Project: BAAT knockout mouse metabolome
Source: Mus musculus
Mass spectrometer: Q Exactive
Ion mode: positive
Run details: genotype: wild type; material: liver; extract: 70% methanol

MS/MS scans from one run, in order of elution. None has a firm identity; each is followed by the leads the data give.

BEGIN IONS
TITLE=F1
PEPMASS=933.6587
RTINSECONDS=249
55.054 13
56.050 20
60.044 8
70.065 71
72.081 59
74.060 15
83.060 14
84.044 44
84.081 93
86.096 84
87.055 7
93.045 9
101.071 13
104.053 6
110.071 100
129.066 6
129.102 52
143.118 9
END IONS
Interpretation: Small ions: 143.118 C7H15N2O+, 129.102 C6H13N2O+, 129.066 C5H9N2O2+, 110.071 C5H8N3+, 101.071 C4H9N2O+, 93.045 C5H5N2+, 87.055 C3H7N2O+, 86.096 C5H12N+, 84.081 C5H10N+, 84.044 C4H6NO+, 83.060 C4H7N2+, 74.060 C3H8NO+, 72.081 C4H10N+, 70.065 C4H8N+, 60.044 C2H6NO+, 56.050 C3H6N+, 55.054 C4H7+. No confident formula. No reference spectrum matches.

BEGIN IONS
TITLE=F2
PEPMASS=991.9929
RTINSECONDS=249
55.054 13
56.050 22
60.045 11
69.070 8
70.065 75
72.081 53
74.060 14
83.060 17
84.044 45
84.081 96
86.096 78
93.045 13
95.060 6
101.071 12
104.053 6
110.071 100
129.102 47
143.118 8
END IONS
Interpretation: Small ions: 143.118 C7H15N2O+, 129.102 C6H13N2O+, 110.071 C5H8N3+, 101.071 C4H9N2O+, 95.060 C5H7N2+, 93.045 C5H5N2+, 86.096 C5H12N+, 84.081 C5H10N+, 84.044 C4H6NO+, 83.060 C4H7N2+, 74.060 C3H8NO+, 72.081 C4H10N+, 70.065 C4H8N+, 69.070 C5H9+, 60.045 C2H6NO+, 56.050 C3H6N+, 55.054 C4H7+. No confident formula. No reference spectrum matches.

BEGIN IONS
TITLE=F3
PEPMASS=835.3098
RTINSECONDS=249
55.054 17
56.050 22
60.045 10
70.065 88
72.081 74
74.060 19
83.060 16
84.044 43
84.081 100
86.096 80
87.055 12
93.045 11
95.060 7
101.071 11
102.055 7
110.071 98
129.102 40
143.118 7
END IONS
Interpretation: Small ions: 143.118 C7H15N2O+, 129.102 C6H13N2O+, 110.071 C5H8N3+, 102.055 C4H8NO2+, 101.071 C4H9N2O+, 95.060 C5H7N2+, 93.045 C5H5N2+, 87.055 C3H7N2O+, 86.096 C5H12N+, 84.081 C5H10N+, 84.044 C4H6NO+, 83.060 C4H7N2+, 74.060 C3H8NO+, 72.081 C4H10N+, 70.065 C4H8N+, 60.045 C2H6NO+, 56.050 C3H6N+, 55.054 C4H7+. No confident formula. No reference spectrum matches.

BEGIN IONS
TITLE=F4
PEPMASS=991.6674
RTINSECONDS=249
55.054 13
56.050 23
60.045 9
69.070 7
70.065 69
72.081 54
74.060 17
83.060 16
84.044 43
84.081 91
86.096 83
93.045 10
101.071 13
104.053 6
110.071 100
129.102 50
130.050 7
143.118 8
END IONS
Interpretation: Tentative composition C48H101N2O14P2+. This spectrum alone may not be enough to confirm it.
Peaks: 55.054 C4H7+; 56.050 C3H6N+; 60.045 C2H6NO+; 69.070 C5H9+; 70.065 C4H8N+; 72.081 C4H10N+; 74.060 C3H8NO+; 83.060 C4H7N2+; 84.044 C4H6NO+; 84.081 C5H10N+; 86.096 C5H12N+; 93.045 C5H5N2+; 101.071 C4H9N2O+; 129.102 C6H13N2O+; 130.050 C5H8NO3+; 143.118 C7H15N2O+

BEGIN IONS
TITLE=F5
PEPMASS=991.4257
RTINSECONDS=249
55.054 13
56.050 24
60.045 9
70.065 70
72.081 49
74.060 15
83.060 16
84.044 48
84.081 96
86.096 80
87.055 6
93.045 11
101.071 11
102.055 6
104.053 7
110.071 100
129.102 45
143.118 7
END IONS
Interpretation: Small ions: 143.118 C7H15N2O+, 129.102 C6H13N2O+, 110.071 C5H8N3+, 102.055 C4H8NO2+, 101.071 C4H9N2O+, 93.045 C5H5N2+, 87.055 C3H7N2O+, 86.096 C5H12N+, 84.081 C5H10N+, 84.044 C4H6NO+, 83.060 C4H7N2+, 74.060 C3H8NO+, 72.081 C4H10N+, 70.065 C4H8N+, 60.045 C2H6NO+, 56.050 C3H6N+, 55.054 C4H7+. No confident formula. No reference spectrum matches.

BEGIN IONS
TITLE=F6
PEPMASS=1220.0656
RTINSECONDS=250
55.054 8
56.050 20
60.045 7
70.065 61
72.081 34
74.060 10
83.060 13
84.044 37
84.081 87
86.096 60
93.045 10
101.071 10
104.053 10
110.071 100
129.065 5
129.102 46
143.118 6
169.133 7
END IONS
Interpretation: Small ions: 169.133 C9H17N2O+, 143.118 C7H15N2O+, 129.102 C6H13N2O+, 129.065 C5H9N2O2+, 110.071 C5H8N3+, 101.071 C4H9N2O+, 93.045 C5H5N2+, 86.096 C5H12N+, 84.081 C5H10N+, 84.044 C4H6NO+, 83.060 C4H7N2+, 74.060 C3H8NO+, 72.081 C4H10N+, 70.065 C4H8N+, 60.045 C2H6NO+, 56.050 C3H6N+, 55.054 C4H7+. No confident formula. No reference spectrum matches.

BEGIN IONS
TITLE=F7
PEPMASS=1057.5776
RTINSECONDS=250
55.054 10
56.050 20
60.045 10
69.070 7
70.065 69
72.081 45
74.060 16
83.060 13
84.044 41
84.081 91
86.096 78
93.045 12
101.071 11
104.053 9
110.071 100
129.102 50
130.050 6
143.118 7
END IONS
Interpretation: Small ions: 143.118 C7H15N2O+, 130.050 C5H8NO3+, 129.102 C6H13N2O+, 110.071 C5H8N3+, 101.071 C4H9N2O+, 93.045 C5H5N2+, 86.096 C5H12N+, 84.081 C5H10N+, 84.044 C4H6NO+, 83.060 C4H7N2+, 74.060 C3H8NO+, 72.081 C4H10N+, 70.065 C4H8N+, 69.070 C5H9+, 60.045 C2H6NO+, 56.050 C3H6N+, 55.054 C4H7+. No confident formula. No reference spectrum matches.

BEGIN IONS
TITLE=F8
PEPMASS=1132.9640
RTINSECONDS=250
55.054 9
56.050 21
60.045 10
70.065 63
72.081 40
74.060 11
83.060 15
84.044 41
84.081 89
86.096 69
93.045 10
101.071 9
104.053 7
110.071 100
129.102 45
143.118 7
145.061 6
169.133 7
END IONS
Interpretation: Small ions: 169.133 C9H17N2O+, 145.061 C5H9N2O3+, 143.118 C7H15N2O+, 129.102 C6H13N2O+, 110.071 C5H8N3+, 101.071 C4H9N2O+, 93.045 C5H5N2+, 86.096 C5H12N+, 84.081 C5H10N+, 84.044 C4H6NO+, 83.060 C4H7N2+, 74.060 C3H8NO+, 72.081 C4H10N+, 70.065 C4H8N+, 60.045 C2H6NO+, 56.050 C3H6N+, 55.054 C4H7+. No confident formula. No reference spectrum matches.

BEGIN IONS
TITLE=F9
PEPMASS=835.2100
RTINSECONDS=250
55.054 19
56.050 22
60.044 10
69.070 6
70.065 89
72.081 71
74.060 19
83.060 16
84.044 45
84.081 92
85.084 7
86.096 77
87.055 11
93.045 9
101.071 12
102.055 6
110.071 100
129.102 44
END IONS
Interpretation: Small ions: 129.102 C6H13N2O+, 110.071 C5H8N3+, 102.055 C4H8NO2+, 101.071 C4H9N2O+, 93.045 C5H5N2+, 87.055 C3H7N2O+, 86.096 C5H12N+, 84.081 C5H10N+, 84.044 C4H6NO+, 83.060 C4H7N2+, 74.060 C3H8NO+, 72.081 C4H10N+, 70.065 C4H8N+, 69.070 C5H9+, 60.044 C2H6NO+, 56.050 C3H6N+, 55.054 C4H7+. No confident formula. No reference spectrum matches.

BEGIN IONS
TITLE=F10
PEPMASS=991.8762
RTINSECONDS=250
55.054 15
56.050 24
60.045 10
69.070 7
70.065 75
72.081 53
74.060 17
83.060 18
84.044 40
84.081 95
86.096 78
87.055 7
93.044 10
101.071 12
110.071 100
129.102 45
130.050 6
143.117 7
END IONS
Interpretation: Small ions: 143.117 C7H15N2O+, 130.050 C5H8NO3+, 129.102 C6H13N2O+, 110.071 C5H8N3+, 101.071 C4H9N2O+, 93.044 C5H5N2+, 87.055 C3H7N2O+, 86.096 C5H12N+, 84.081 C5H10N+, 84.044 C4H6NO+, 83.060 C4H7N2+, 74.060 C3H8NO+, 72.081 C4H10N+, 70.065 C4H8N+, 69.070 C5H9+, 60.045 C2H6NO+, 56.050 C3H6N+, 55.054 C4H7+. No confident formula. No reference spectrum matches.

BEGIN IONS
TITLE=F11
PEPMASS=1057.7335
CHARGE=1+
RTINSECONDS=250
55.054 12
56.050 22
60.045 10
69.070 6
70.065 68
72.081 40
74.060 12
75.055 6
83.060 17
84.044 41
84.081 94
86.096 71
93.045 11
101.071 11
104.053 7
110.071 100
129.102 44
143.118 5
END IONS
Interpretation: Small ions: 143.118 C7H15N2O+, 129.102 C6H13N2O+, 110.071 C5H8N3+, 101.071 C4H9N2O+, 93.045 C5H5N2+, 86.096 C5H12N+, 84.081 C5H10N+, 84.044 C4H6NO+, 83.060 C4H7N2+, 75.055 C2H7N2O+, 74.060 C3H8NO+, 72.081 C4H10N+, 70.065 C4H8N+, 69.070 C5H9+, 60.045 C2H6NO+, 56.050 C3H6N+, 55.054 C4H7+. No confident formula. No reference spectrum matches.

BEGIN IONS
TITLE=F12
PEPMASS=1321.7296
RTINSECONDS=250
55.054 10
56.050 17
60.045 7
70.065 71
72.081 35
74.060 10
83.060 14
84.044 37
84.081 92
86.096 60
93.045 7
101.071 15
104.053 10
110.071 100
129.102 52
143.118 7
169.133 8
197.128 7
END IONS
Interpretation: Small ions: 169.133 C9H17N2O+, 143.118 C7H15N2O+, 129.102 C6H13N2O+, 110.071 C5H8N3+, 101.071 C4H9N2O+, 93.045 C5H5N2+, 86.096 C5H12N+, 84.081 C5H10N+, 84.044 C4H6NO+, 83.060 C4H7N2+, 74.060 C3H8NO+, 72.081 C4H10N+, 70.065 C4H8N+, 60.045 C2H6NO+, 56.050 C3H6N+, 55.054 C4H7+. No confident formula. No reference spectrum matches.

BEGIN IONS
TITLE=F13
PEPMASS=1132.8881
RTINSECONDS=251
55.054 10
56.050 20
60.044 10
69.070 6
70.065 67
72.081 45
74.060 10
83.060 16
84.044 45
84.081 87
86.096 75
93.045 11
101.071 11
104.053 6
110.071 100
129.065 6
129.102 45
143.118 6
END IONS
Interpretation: Small ions: 143.118 C7H15N2O+, 129.102 C6H13N2O+, 129.065 C5H9N2O2+, 110.071 C5H8N3+, 101.071 C4H9N2O+, 93.045 C5H5N2+, 86.096 C5H12N+, 84.081 C5H10N+, 84.044 C4H6NO+, 83.060 C4H7N2+, 74.060 C3H8NO+, 72.081 C4H10N+, 70.065 C4H8N+, 69.070 C5H9+, 60.044 C2H6NO+, 56.050 C3H6N+, 55.054 C4H7+. No confident formula. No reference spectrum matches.

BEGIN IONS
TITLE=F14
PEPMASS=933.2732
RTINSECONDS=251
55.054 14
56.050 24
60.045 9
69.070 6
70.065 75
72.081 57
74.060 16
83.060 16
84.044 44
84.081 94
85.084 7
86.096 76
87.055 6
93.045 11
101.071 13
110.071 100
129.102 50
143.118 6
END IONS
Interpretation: Small ions: 143.118 C7H15N2O+, 129.102 C6H13N2O+, 110.071 C5H8N3+, 101.071 C4H9N2O+, 93.045 C5H5N2+, 87.055 C3H7N2O+, 86.096 C5H12N+, 84.081 C5H10N+, 84.044 C4H6NO+, 83.060 C4H7N2+, 74.060 C3H8NO+, 72.081 C4H10N+, 70.065 C4H8N+, 69.070 C5H9+, 60.045 C2H6NO+, 56.050 C3H6N+, 55.054 C4H7+. No confident formula. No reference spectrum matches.

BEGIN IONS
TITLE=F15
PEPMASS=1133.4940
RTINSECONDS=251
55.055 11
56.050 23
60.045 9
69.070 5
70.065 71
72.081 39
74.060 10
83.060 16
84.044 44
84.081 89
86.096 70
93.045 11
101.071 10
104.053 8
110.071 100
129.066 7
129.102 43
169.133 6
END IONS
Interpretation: Small ions: 169.133 C9H17N2O+, 129.102 C6H13N2O+, 129.066 C5H9N2O2+, 110.071 C5H8N3+, 101.071 C4H9N2O+, 93.045 C5H5N2+, 86.096 C5H12N+, 84.081 C5H10N+, 84.044 C4H6NO+, 83.060 C4H7N2+, 74.060 C3H8NO+, 72.081 C4H10N+, 70.065 C4H8N+, 69.070 C5H9+, 60.045 C2H6NO+, 56.050 C3H6N+, 55.055 C4H7+. No confident formula. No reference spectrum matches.

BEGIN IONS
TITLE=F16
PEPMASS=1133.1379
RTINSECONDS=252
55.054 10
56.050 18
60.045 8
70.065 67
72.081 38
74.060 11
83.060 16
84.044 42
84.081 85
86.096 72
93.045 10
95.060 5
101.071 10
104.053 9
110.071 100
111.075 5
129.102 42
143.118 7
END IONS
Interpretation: Small ions: 143.118 C7H15N2O+, 129.102 C6H13N2O+, 110.071 C5H8N3+, 101.071 C4H9N2O+, 95.060 C5H7N2+, 93.045 C5H5N2+, 86.096 C5H12N+, 84.081 C5H10N+, 84.044 C4H6NO+, 83.060 C4H7N2+, 74.060 C3H8NO+, 72.081 C4H10N+, 70.065 C4H8N+, 60.045 C2H6NO+, 56.050 C3H6N+, 55.054 C4H7+. No confident formula. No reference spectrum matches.

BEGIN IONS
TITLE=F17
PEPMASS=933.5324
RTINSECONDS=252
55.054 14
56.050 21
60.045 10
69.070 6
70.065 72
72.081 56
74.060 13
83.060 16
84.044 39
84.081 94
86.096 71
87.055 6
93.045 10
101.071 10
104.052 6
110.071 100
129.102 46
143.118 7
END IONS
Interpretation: Small ions: 143.118 C7H15N2O+, 129.102 C6H13N2O+, 110.071 C5H8N3+, 101.071 C4H9N2O+, 93.045 C5H5N2+, 87.055 C3H7N2O+, 86.096 C5H12N+, 84.081 C5H10N+, 84.044 C4H6NO+, 83.060 C4H7N2+, 74.060 C3H8NO+, 72.081 C4H10N+, 70.065 C4H8N+, 69.070 C5H9+, 60.045 C2H6NO+, 56.050 C3H6N+, 55.054 C4H7+. No confident formula. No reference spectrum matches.

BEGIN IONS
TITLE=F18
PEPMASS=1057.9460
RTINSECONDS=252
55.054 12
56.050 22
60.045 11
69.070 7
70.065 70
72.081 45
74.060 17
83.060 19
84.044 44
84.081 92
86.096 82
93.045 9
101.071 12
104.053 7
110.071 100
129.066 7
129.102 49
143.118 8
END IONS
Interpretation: Small ions: 143.118 C7H15N2O+, 129.102 C6H13N2O+, 129.066 C5H9N2O2+, 110.071 C5H8N3+, 101.071 C4H9N2O+, 93.045 C5H5N2+, 86.096 C5H12N+, 84.081 C5H10N+, 84.044 C4H6NO+, 83.060 C4H7N2+, 74.060 C3H8NO+, 72.081 C4H10N+, 70.065 C4H8N+, 69.070 C5H9+, 60.045 C2H6NO+, 56.050 C3H6N+, 55.054 C4H7+. No confident formula. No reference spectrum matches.

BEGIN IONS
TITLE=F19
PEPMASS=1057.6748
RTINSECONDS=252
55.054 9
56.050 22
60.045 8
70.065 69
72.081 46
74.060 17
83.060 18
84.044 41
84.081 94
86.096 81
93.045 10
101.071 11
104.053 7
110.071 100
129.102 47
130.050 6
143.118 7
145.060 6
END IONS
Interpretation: Small ions: 145.060 C5H9N2O3+, 143.118 C7H15N2O+, 130.050 C5H8NO3+, 129.102 C6H13N2O+, 110.071 C5H8N3+, 101.071 C4H9N2O+, 93.045 C5H5N2+, 86.096 C5H12N+, 84.081 C5H10N+, 84.044 C4H6NO+, 83.060 C4H7N2+, 74.060 C3H8NO+, 72.081 C4H10N+, 70.065 C4H8N+, 60.045 C2H6NO+, 56.050 C3H6N+, 55.054 C4H7+. No confident formula. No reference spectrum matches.

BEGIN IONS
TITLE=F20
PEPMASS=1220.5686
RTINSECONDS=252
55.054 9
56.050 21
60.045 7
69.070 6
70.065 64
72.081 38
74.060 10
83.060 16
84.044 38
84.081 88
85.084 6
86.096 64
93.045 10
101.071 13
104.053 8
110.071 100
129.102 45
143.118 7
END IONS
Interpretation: Small ions: 143.118 C7H15N2O+, 129.102 C6H13N2O+, 110.071 C5H8N3+, 101.071 C4H9N2O+, 93.045 C5H5N2+, 86.096 C5H12N+, 84.081 C5H10N+, 84.044 C4H6NO+, 83.060 C4H7N2+, 74.060 C3H8NO+, 72.081 C4H10N+, 70.065 C4H8N+, 69.070 C5H9+, 60.045 C2H6NO+, 56.050 C3H6N+, 55.054 C4H7+. No confident formula. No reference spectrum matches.

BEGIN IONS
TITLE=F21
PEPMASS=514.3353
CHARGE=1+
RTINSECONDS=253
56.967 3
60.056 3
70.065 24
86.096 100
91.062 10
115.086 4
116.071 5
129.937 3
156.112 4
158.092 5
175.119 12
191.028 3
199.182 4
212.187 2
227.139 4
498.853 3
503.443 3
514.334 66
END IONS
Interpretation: Small ions: 158.092 C6H12N3O2+, 116.071 C5H10NO2+, 86.096 C5H12N+, 70.065 C4H8N+. No confident formula. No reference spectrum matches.

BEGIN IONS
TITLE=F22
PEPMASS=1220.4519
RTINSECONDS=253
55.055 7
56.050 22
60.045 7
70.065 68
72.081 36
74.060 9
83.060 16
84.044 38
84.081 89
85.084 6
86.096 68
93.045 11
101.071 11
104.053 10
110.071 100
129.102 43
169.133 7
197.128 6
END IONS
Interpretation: Small ions: 169.133 C9H17N2O+, 129.102 C6H13N2O+, 110.071 C5H8N3+, 101.071 C4H9N2O+, 93.045 C5H5N2+, 86.096 C5H12N+, 84.081 C5H10N+, 84.044 C4H6NO+, 83.060 C4H7N2+, 74.060 C3H8NO+, 72.081 C4H10N+, 70.065 C4H8N+, 60.045 C2H6NO+, 56.050 C3H6N+, 55.055 C4H7+. No confident formula. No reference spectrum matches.

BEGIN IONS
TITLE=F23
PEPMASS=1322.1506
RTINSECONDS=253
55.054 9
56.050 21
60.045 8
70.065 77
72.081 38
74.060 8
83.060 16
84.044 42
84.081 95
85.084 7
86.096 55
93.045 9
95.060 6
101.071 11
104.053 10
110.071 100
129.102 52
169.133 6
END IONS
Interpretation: Small ions: 169.133 C9H17N2O+, 129.102 C6H13N2O+, 110.071 C5H8N3+, 101.071 C4H9N2O+, 95.060 C5H7N2+, 93.045 C5H5N2+, 86.096 C5H12N+, 84.081 C5H10N+, 84.044 C4H6NO+, 83.060 C4H7N2+, 74.060 C3H8NO+, 72.081 C4H10N+, 70.065 C4H8N+, 60.045 C2H6NO+, 56.050 C3H6N+, 55.054 C4H7+. No confident formula. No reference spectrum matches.

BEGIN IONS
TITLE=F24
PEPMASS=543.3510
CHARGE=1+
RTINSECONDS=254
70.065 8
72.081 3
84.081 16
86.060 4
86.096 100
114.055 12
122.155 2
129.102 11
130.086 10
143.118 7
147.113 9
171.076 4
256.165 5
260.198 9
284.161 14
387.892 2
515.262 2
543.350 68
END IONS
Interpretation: Tentative composition C25H47N6O7+.
Peaks: 70.065 C4H8N+; 84.081 C5H10N+; 86.060 C4H8NO+; 86.096 C5H12N+; 114.055 C5H8NO2+; 129.102 C6H13N2O+; 130.086 C6H12NO2+; 143.118 C7H15N2O+; 147.113 C6H15N2O2+; 256.165 C12H22N3O3+; 260.198 C12H26N3O3+; 543.350 precursor

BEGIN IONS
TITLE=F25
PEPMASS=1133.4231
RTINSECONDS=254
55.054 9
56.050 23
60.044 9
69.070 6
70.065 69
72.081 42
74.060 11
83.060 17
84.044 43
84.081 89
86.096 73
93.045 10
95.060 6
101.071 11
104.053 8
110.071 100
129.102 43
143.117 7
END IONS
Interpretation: Small ions: 143.117 C7H15N2O+, 129.102 C6H13N2O+, 110.071 C5H8N3+, 101.071 C4H9N2O+, 95.060 C5H7N2+, 93.045 C5H5N2+, 86.096 C5H12N+, 84.081 C5H10N+, 84.044 C4H6NO+, 83.060 C4H7N2+, 74.060 C3H8NO+, 72.081 C4H10N+, 70.065 C4H8N+, 69.070 C5H9+, 60.044 C2H6NO+, 56.050 C3H6N+, 55.054 C4H7+. No confident formula. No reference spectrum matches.
